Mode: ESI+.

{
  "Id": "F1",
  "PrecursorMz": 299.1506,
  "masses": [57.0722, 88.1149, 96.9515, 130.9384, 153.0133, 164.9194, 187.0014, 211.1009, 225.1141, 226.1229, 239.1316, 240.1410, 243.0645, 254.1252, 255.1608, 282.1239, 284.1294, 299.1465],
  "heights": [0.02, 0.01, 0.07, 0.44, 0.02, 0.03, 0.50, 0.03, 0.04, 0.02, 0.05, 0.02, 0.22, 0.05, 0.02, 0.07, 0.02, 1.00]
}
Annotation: Precursor loses NH3 to 282.1239, C2H4O2 to 239.1316. tR 1073 s.

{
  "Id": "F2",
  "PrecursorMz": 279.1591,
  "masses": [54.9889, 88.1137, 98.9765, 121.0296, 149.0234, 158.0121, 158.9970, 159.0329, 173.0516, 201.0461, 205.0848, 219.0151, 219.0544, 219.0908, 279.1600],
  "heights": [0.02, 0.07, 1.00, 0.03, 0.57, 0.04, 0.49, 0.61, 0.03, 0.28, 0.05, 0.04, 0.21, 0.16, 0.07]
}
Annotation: Probably not a sample metabolite as such: calcium adduct ion, CaC10H27N2O4+. Confidence 0.73. tR 731 s.

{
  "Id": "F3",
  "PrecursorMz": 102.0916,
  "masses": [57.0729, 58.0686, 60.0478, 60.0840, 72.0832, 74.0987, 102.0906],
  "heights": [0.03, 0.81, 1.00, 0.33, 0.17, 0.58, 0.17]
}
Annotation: Ion formula probably C5H12NO+. tR 807 s.

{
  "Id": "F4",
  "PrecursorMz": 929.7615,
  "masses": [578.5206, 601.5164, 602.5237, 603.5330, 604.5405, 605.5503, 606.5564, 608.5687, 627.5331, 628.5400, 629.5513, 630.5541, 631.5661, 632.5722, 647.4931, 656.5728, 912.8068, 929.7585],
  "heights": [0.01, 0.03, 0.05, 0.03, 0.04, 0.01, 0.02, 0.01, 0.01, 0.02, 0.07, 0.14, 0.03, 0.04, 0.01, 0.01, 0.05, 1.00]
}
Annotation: Ion formula probably C59H102NaO6+. Confidence 0.59. tR 734 s.

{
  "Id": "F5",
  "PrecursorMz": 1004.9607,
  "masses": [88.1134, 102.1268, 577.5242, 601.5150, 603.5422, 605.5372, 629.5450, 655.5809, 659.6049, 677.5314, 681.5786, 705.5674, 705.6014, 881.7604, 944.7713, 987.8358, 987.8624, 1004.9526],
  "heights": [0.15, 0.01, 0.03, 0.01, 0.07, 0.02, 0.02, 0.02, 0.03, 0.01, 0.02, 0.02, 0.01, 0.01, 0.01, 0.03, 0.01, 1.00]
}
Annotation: Ion formula probably C64H126NO6+. tR 675 s.

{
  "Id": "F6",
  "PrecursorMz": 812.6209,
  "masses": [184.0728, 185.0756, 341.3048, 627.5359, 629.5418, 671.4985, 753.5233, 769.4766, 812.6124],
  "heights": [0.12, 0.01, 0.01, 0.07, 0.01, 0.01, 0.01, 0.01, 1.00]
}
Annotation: Tentatively the lipid PC 38:3 (C46H86NO8P, [M+H]+). Confidence 0.62. tR 881 s.
Assigned peaks: 812.6124 = C46H87NO8P+ precursor; 671.4985 = C38H72O7P+ (loss of C8H15NO); 627.5359 = C41H71O4+ (loss of C5H16NO4P); 341.3048 = C21H41O3+; 184.0728 = C5H15NO4P+

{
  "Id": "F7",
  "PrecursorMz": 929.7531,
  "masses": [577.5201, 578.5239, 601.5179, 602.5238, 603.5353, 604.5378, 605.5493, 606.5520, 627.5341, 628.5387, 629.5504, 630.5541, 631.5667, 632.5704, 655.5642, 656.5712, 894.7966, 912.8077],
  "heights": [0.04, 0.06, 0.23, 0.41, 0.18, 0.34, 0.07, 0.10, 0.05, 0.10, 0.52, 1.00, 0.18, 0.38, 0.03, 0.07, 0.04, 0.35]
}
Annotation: Ion formula probably C59H102NaO6+. Confidence 0.59. tR 708 s.

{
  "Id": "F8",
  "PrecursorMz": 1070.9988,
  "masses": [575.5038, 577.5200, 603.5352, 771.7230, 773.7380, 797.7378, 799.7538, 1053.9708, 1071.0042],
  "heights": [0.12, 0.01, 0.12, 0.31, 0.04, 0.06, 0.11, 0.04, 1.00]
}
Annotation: Ion formula probably C69H132NO6+. tR 724 s.
Assigned peaks: 1071.0042 = C69H132NO6+ precursor; 799.7538 = C53H99O4+; 797.7378 = C53H97O4+; 773.7380 = C51H97O4+; 771.7230 = C51H95O4+; 603.5352 = C39H71O4+

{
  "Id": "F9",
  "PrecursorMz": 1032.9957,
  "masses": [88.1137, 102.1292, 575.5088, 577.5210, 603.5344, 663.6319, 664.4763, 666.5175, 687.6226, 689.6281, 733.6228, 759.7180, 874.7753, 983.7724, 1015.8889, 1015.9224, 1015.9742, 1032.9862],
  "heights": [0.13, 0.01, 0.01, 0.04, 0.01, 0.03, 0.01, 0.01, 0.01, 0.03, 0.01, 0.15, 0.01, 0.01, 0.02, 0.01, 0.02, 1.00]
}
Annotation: Ion formula probably C66H130NO6+. This scan alone may not settle the call. tR 690 s.

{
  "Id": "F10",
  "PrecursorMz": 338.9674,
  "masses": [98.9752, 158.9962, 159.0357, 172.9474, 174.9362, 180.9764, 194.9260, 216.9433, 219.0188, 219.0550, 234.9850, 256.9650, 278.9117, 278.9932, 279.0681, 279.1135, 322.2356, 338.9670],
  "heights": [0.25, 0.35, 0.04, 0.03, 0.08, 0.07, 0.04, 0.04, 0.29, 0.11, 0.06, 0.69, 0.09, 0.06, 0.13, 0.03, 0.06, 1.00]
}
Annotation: Reads as inorganic or metal-containing ion. This scan alone may not settle the call. Confidence 0.77. tR 1129 s.

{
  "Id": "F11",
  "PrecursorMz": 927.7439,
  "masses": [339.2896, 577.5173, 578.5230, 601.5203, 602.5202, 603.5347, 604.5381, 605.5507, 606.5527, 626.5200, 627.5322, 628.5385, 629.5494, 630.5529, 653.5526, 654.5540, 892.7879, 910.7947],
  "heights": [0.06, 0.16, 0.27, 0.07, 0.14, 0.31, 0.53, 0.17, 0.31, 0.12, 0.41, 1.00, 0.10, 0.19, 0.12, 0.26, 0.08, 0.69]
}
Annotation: Ion formula probably C56H99N2O8+. This ion alone may not settle the call. Confidence 0.52. tR 690 s.
Assigned peaks: 653.5526 = C43H73O4+; 626.5200 = C40H68NO4+; 606.5527 = C41H70N2O+•; 339.2896 = C21H39O3+

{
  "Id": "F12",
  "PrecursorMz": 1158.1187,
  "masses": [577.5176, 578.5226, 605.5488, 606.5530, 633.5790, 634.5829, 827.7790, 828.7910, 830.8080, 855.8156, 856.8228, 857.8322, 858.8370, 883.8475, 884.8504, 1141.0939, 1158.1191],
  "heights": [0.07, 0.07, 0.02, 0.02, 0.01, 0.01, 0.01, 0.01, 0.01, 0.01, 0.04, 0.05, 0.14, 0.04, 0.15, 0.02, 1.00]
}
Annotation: Composition C75H146NO6+; not identified further. Class: Glycerolipids. What was isolated is the M+1 isotope of that ion. Confidence 0.97. tR 834 s.

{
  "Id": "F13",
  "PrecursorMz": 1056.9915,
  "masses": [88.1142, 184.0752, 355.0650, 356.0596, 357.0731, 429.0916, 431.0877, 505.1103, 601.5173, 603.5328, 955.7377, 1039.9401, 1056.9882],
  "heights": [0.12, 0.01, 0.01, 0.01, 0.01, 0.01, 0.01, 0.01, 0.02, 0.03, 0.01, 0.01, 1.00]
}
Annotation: Ion formula probably C68H130NO6+. tR 675 s.

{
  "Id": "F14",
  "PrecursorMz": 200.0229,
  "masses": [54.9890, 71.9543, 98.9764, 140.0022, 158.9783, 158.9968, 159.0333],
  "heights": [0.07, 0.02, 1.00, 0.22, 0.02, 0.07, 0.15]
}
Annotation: Probably not a sample metabolite as such: calcium adduct ion, CaC6H10NO4+. Confidence 0.80. tR 1123 s.

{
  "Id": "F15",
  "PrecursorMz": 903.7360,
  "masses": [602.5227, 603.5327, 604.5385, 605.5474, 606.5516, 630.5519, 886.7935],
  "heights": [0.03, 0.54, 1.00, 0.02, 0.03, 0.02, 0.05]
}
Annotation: Ion formula probably C57H100NaO6+. tR 977 s.

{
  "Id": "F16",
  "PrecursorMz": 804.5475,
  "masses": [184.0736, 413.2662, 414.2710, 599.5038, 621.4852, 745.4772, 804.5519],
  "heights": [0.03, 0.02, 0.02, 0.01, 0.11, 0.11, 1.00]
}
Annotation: Likely formula C44H80NO8P ([M+Na]+, ion C44H80NNaO8P+). Class: Glycerophospholipids. Confidence 0.72. tR 778 s.
Assigned peaks: 804.5519 = C44H80NNaO8P+ precursor; 745.4772 = C41H71NaO8P+ (loss of C3H9N)

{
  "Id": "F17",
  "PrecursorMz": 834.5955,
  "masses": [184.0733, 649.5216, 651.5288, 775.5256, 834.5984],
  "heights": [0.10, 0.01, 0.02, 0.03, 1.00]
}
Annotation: Likely formula C48H84NO8P ([M+H]+, ion C48H85NO8P+). Confidence 0.78. tR 892 s.
Assigned peaks: 834.5984 = C48H85NO8P+ precursor; 775.5256 = C45H76O8P+ (loss of C3H9N); 184.0733 = C5H15NO4P+

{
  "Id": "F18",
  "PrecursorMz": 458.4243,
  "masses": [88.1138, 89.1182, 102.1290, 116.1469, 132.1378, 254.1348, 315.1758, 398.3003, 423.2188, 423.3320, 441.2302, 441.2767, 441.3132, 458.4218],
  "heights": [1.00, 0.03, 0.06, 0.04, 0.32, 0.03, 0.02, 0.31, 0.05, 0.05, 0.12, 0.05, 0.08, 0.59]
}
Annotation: Small ions: 132.1378 C7H18NO+, 102.1290 C6H16N+. tR 1031 s.

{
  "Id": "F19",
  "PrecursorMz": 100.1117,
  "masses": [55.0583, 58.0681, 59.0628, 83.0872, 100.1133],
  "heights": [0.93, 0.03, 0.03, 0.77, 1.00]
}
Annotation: Ion formula probably C6H14N+. This scan alone may not settle the call. tR 1191 s.

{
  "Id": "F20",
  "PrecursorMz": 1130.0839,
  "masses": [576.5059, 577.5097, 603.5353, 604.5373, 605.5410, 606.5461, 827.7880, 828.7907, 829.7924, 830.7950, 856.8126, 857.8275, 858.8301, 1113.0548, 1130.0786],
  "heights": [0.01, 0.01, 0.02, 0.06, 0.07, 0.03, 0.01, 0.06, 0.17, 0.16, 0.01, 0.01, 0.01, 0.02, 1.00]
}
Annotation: Ion formula probably C72H141N2O6+. This ion alone may not settle the call. Confidence 0.84. tR 774 s.
Assigned peaks: 1130.0786 = C72H141N2O6+ precursor; 1113.0548 = C72H138NO6+ (loss of NH3); 858.8301 = C56H108NO4+; 856.8126 = C56H106NO4+; 830.7950 = C54H104NO4+; 829.7924 = C54H103NO4+•

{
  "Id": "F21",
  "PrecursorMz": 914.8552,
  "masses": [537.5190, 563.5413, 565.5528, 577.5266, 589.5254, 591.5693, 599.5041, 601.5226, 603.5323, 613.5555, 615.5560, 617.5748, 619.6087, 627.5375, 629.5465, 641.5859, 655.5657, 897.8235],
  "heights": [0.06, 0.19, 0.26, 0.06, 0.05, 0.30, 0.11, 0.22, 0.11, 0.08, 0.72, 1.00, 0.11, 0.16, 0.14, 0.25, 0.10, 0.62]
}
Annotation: Ion formula probably C59H112NO5+. Confidence 0.76. tR 659 s.
Assigned peaks: 897.8235 = C59H109O5+ (loss of NH3); 641.5859 = C43H77O3+; 617.5748 = C40H75NO3+•; 615.5560 = C40H73NO3+•; 613.5555 = C41H73O3+; 603.5323 = C39H71O4+; 601.5226 = C39H69O4+; 591.5693 = C39H75O3+; 563.5413 = C37H71O3+

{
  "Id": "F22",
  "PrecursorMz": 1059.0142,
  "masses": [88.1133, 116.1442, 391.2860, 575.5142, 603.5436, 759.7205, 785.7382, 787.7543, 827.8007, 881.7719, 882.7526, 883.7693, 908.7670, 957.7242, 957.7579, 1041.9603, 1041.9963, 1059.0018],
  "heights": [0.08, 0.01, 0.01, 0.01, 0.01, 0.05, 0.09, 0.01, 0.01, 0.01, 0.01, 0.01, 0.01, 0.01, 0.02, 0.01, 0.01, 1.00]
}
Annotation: Small ions: 116.1442 C7H18N+, 88.1133 C5H14N+. tR 693 s.

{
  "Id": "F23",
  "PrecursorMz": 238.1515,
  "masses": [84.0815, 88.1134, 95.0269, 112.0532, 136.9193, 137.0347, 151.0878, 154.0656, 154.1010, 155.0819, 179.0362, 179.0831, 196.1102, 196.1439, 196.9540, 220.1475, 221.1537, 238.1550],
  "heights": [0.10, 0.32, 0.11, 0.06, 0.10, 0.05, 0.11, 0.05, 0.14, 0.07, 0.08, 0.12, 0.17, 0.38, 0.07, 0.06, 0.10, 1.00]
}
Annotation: Small ions: 84.0815 C5H10N+. tR 1074 s.

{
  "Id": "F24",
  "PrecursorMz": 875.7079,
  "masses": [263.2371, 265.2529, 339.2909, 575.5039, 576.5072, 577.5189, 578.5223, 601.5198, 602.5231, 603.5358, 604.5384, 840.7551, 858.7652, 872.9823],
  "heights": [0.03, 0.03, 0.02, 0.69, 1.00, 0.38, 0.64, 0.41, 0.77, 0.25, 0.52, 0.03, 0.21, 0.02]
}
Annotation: Ion formula probably C55H96NaO6+. tR 670 s.

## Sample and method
Species: Mus musculus
Run details: treatment: 5% ethanol diet, 10 days; genotype: control (shLacz adenovirus); method: positive mode; material: liver tissue (pooled)
Project: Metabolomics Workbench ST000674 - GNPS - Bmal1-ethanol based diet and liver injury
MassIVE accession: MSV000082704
